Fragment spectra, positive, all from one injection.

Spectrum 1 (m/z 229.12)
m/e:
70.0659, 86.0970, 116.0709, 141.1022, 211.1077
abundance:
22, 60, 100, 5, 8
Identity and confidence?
Low-mass fragments fit 116.0709 C5H10NO2+, 86.0970 C5H12N+. Possible markers: 86.0970 (leucine or isoleucine immonium). Eluted at 1.4 min.

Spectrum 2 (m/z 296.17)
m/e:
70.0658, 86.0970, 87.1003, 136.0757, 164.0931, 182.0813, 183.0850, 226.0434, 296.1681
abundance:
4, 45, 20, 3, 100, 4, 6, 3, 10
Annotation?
Low-mass fragments fit 164.0931 C7H10N5+, 86.0970 C5H12N+. Possible markers: 86.0970 (leucine or isoleucine immonium). Eluted at 1.4 min.

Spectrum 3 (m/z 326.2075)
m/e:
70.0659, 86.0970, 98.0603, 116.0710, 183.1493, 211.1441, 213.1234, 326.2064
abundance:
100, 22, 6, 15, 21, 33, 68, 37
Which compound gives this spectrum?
Low-mass fragments fit 116.0710 C5H10NO2+, 98.0603 C5H8NO+, 86.0970 C5H12N+. Possible markers: 86.0970 (leucine or isoleucine immonium). Eluted at 1.4 min.

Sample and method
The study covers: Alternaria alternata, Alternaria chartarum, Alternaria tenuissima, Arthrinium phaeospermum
MS platform: Q Exactive Plus
Preparation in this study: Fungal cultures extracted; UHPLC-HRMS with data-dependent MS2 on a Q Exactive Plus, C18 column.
Method: UHPLC-HRMS ddMS2 C18 Q Exactive Plus
Dataset: environmental fungi dataset 01
